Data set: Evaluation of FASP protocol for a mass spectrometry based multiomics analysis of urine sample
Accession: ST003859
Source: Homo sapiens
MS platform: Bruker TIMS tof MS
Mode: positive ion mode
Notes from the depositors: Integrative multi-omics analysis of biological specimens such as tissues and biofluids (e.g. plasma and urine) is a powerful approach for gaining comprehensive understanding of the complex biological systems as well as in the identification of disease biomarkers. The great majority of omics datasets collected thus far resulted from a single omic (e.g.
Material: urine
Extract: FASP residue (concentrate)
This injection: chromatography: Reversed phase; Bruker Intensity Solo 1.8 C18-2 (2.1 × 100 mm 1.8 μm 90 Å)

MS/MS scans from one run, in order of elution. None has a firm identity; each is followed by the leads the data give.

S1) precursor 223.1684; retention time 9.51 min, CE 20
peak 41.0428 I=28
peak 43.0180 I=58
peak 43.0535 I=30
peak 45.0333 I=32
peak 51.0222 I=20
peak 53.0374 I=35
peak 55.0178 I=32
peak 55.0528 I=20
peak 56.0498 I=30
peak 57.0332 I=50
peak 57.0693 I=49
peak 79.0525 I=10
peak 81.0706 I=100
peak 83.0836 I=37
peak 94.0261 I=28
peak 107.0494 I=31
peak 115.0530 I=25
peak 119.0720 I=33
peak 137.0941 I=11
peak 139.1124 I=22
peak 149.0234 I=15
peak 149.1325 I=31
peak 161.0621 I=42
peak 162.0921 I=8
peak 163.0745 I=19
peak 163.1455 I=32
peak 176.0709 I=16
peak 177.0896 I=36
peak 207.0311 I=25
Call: Tentative composition C14H23O2+.

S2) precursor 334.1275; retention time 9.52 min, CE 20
peak 43.0557 I=13
peak 45.0218 I=13
peak 45.0325 I=10 "C2H5O+"
peak 60.0805 I=9 "C3H10N+"
peak 61.0382 I=12
peak 69.0710 I=17
peak 70.0656 I=10 "C4H8N+"
peak 71.0120 I=10 "C3H3O2+"
peak 76.0392 I=13 "C2H6NO2+"
peak 79.0528 I=12
peak 115.0540 I=60 "C9H7+"
peak 128.0574 I=10
peak 135.0824 I=9
peak 137.1080 I=10
peak 141.0696 I=9 "C11H9+"
peak 143.0485 I=30 "C10H7O+"
peak 146.9860 I=9
peak 149.1321 I=12 "C11H17+"
peak 151.1120 I=9 "C10H15O+"
peak 151.1486 I=8
peak 159.1173 I=13
peak 160.0748 I=9 "C10H10NO+"
peak 166.0555 I=8
peak 171.0445 I=37
peak 175.0755 I=11 "C11H11O2+"
peak 183.1172 I=13
peak 191.1423 I=12
peak 200.1172 I=9
peak 201.0534 I=100 "C12H9O3+"
peak 202.0556 I=26
peak 205.1652 I=10
peak 209.0787 I=8
peak 215.0560 I=9
peak 229.0843 I=8 "C14H13O3+"
peak 279.2088 I=11
peak 289.1390 I=12
Call: Tentative composition C17H20NO6+.

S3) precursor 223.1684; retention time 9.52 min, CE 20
peak 41.0390 I=100 "C3H5+"
peak 42.0410 I=49
peak 43.0205 I=36
peak 53.0389 I=37 "C4H5+"
peak 55.0545 I=40 "C4H7+"
peak 64.0666 I=37
peak 69.0688 I=90 "C5H9+"
peak 79.0536 I=42 "C6H7+"
peak 85.0654 I=85 "C5H9O+"
peak 95.0869 I=55
peak 121.0637 I=25 "C8H9O+"
peak 133.0264 I=30
peak 148.0205 I=41
peak 149.0959 I=31 "C10H13O+"
peak 149.1318 I=36 "C11H17+"
peak 152.0560 I=18
peak 162.9728 I=26
peak 164.1450 I=36
peak 167.0149 I=21
peak 178.1300 I=33
peak 207.0334 I=30
Call: Tentative composition C14H23O2+.
Structure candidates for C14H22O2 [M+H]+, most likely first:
- 5-methyl-1-(3-methylcyclohex-3-en-1-yl)hexane-1,3-dione, CC1=CCCC(C(=O)CC(=O)CC(C)C)C1 0.11
- 3,4-dihydro-2H-pyran-6-yl-(3-ethylcyclohexyl)methanone, CCC1CCCC(C(=O)C2=CCCCO2)C1 0.03
- none of these 0.86

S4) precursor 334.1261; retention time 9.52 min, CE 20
peak 41.0379 I=12 "C3H5+"
peak 43.0182 I=16 "C2H3O+"
peak 43.0535 I=5 "C3H7+"
peak 53.0375 I=10 "C4H5+"
peak 56.0498 I=6 "C3H6N+"
peak 69.0767 I=5
peak 74.0044 I=10
peak 77.0380 I=8 "C6H5+"
peak 81.0351 I=5
peak 91.0723 I=4
peak 105.0689 I=5 "C8H9+"
peak 115.0527 I=57
peak 123.0789 I=5
peak 135.0425 I=4
peak 143.0476 I=13 "C10H7O+"
peak 145.9764 I=7
peak 149.1324 I=5 "C11H17+"
peak 151.0749 I=5 "C9H11O2+"
peak 169.1015 I=6 "C13H13+"
peak 171.0440 I=9 "C11H7O2+"
peak 173.0574 I=6
peak 183.0810 I=4
peak 187.1219 I=4
peak 187.1479 I=4 "C14H19+"
peak 197.0869 I=10
peak 198.1507 I=4
peak 201.0541 I=100 "C12H9O3+"
peak 202.0576 I=13
peak 204.0232 I=5
peak 273.1203 I=6
peak 288.1212 I=5 "C16H18NO4+"
peak 315.1440 I=5
Call: Tentative composition C17H20NO6+. A better scan would help confirm this.

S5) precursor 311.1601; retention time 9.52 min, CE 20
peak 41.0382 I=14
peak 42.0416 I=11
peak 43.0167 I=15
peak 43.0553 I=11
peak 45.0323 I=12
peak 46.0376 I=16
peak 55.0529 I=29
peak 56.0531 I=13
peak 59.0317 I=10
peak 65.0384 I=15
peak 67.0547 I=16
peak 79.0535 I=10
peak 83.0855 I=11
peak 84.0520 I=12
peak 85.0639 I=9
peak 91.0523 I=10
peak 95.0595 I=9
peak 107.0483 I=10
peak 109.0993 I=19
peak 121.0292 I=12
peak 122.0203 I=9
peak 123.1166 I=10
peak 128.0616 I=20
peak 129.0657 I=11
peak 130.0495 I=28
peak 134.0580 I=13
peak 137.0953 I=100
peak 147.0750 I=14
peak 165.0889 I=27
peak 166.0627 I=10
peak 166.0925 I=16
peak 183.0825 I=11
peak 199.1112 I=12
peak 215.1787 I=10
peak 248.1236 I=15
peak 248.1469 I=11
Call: Fragments with one fitting formula: 137.0953 C9H13O+, 130.0495 C5H8NO3+, 129.0657 C5H9N2O2+, 123.1166 C9H15+, 95.0595 C5H7N2+, 83.0855 C6H11+, 79.0535 C6H7+, 65.0384 C5H5+, 41.0382 C3H5+. No confident formula. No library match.

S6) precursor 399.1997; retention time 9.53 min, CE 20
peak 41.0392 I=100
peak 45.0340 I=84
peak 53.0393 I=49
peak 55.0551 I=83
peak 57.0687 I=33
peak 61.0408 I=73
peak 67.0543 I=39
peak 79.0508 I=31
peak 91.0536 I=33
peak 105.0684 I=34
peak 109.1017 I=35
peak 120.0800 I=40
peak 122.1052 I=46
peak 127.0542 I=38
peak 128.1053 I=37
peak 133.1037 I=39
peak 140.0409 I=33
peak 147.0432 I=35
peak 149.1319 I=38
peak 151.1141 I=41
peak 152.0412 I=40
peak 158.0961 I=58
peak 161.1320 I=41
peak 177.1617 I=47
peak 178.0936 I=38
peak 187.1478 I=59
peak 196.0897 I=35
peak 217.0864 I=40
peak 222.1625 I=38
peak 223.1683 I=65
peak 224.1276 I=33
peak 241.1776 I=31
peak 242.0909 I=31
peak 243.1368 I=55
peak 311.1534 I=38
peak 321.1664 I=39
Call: Precursor loses C6H8O6 to 223.1683. Fragments with one fitting formula: 161.1320 C12H17+, 158.0961 C11H12N+, 149.1319 C11H17+, 127.0542 C10H7+, 120.0800 C8H10N+, 91.0536 C7H7+, 67.0543 C5H7+. Commonly read as 120.0800 (phenylalanine immonium), 91.0536 (benzyl or tropylium), though other structures fit. No confident formula. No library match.

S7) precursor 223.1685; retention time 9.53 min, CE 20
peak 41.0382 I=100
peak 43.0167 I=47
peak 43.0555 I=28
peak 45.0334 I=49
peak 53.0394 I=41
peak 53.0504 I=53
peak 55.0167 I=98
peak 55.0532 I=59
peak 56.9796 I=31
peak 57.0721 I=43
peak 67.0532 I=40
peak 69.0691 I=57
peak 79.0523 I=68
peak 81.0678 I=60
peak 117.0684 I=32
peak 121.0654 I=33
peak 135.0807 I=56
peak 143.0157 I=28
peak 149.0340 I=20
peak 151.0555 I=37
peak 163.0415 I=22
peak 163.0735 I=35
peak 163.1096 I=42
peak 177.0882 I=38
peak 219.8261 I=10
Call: Tentative composition C14H23O2+.

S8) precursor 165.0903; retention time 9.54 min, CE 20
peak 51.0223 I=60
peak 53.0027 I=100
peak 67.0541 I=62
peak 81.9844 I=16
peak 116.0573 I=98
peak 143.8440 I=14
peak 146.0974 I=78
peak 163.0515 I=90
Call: Tentative composition C10H13O2+. Much of the strong signal is not assigned to this ion.

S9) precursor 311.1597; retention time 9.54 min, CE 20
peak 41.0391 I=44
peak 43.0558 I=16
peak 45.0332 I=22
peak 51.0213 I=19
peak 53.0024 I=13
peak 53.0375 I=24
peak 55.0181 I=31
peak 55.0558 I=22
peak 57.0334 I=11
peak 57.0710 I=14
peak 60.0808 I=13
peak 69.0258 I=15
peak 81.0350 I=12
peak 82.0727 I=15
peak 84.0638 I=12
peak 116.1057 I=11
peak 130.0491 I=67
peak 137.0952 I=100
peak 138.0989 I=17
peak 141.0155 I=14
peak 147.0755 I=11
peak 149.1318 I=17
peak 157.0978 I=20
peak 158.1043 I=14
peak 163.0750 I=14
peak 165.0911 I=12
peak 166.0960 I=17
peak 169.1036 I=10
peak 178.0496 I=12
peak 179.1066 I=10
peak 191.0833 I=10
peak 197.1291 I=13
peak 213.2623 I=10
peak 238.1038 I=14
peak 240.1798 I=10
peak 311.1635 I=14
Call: Fragments with one fitting formula: 149.1318 C11H17+, 147.0755 C5H11N2O3+, 137.0952 C9H13O+, 130.0491 C5H8NO3+, 60.0808 C3H10N+, 57.0334 C3H5O+, 55.0181 C3H3O+, 45.0332 C2H5O+. No confident formula. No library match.

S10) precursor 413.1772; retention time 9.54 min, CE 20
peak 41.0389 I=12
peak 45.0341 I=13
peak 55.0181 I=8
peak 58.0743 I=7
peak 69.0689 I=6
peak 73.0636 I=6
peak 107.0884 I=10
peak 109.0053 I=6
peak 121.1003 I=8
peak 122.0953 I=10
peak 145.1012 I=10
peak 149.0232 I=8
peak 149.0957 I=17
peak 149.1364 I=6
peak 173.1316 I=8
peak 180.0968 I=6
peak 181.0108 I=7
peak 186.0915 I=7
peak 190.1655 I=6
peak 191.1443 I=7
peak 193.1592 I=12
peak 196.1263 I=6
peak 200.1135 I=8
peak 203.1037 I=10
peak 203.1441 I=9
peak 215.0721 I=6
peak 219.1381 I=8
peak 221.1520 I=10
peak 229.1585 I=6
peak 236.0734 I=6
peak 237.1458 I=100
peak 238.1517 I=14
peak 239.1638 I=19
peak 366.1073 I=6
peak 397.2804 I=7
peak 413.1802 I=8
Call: Precursor loses C6H8O6 to 237.1458. Fragments with one fitting formula: 173.1316 C13H17+, 149.0957 C10H13O+, 145.1012 C11H13+, 121.1003 C9H13+, 55.0181 C3H3O+, 41.0389 C3H5+. No confident formula. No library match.

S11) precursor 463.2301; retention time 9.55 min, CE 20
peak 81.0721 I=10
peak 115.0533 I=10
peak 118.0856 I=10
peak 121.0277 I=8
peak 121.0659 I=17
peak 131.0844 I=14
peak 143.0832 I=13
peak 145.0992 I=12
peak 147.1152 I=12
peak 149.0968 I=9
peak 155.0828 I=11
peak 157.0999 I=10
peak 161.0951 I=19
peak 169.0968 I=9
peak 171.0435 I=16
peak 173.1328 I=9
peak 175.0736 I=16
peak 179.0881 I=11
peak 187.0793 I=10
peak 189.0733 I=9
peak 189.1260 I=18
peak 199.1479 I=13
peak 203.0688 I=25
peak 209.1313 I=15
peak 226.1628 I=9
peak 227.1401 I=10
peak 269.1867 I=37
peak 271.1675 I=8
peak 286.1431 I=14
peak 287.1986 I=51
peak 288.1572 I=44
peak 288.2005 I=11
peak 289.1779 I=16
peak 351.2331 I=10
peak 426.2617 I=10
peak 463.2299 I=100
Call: Tentative composition C25H35O8+.

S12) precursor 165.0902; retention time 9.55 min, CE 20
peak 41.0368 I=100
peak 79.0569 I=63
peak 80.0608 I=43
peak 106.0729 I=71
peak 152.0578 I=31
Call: Composition C10H13O2+; not identified further. A better scan would help confirm this. Much of the strong signal is not assigned to this ion.

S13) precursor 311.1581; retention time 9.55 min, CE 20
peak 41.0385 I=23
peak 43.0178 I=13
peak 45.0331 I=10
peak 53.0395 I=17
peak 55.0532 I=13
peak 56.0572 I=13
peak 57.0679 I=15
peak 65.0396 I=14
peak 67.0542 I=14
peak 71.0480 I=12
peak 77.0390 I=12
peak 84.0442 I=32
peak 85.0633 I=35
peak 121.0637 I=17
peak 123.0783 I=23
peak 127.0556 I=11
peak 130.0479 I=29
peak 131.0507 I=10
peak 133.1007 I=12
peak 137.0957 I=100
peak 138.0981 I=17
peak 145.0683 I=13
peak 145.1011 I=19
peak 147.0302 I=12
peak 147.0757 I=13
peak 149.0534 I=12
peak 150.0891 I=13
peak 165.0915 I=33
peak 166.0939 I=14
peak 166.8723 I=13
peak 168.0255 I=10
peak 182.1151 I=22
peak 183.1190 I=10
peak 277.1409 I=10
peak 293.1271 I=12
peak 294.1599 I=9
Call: Tentative composition C15H23N2O5+. The call may need more than this one scan.

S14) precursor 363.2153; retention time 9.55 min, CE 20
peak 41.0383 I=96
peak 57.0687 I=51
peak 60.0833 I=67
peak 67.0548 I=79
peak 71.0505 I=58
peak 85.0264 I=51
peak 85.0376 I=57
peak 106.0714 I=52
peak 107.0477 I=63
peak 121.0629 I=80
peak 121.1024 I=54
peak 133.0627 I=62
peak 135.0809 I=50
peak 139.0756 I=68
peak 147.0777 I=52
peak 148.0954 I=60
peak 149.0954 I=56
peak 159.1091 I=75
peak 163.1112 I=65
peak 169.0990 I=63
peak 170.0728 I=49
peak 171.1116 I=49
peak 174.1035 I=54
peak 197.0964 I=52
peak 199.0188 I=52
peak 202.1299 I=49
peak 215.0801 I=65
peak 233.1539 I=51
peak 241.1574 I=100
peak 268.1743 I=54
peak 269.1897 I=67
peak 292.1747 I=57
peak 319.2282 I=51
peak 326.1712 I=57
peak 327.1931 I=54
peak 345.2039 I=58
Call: Tentative composition C21H31O5+.

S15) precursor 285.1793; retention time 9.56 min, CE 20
peak 41.0389 I=25 "C3H5+"
peak 41.0480 I=5
peak 43.0168 I=12 "C2H3O+"
peak 44.0129 I=4 "CH2NO+"
peak 45.0332 I=7 "C2H5O+"
peak 54.0421 I=6
peak 55.0170 I=9 "C3H3O+"
peak 55.0540 I=73 "C4H7+"
peak 56.0491 I=27 "C3H6N+"
peak 57.0691 I=5 "C4H9+"
peak 61.0395 I=5
peak 69.0698 I=98 "C5H9+"
peak 83.0594 I=12 "C4H7N2+"
peak 84.0439 I=60 "C4H6NO+"
peak 101.0701 I=5 "C4H9N2O+"
peak 105.0699 I=4 "C8H9+"
peak 107.0482 I=5 "C7H7O+"
peak 107.0858 I=4 "C8H11+"
peak 115.0553 I=6
peak 117.0706 I=6
peak 123.1162 I=4 "C9H15+"
peak 129.0644 I=22 "C5H9N2O2+"
peak 130.0494 I=100 "C5H8NO3+"
peak 139.0922 I=4
peak 139.1105 I=16 "C9H15O+"
peak 147.0769 I=49
peak 156.1381 I=18 "C9H18NO+"
peak 179.0425 I=5
peak 187.0728 I=5
peak 201.0539 I=7
peak 229.1558 I=7
peak 239.1757 I=9
peak 241.1589 I=5
peak 267.1698 I=5 "C14H23N2O3+"
peak 268.1505 I=7
peak 285.1806 I=14 "C14H25N2O4+ (precursor)"
Call: C14H25N2O4+; most likely C14H24N2O4 as [M+H]+. No structure assigned.
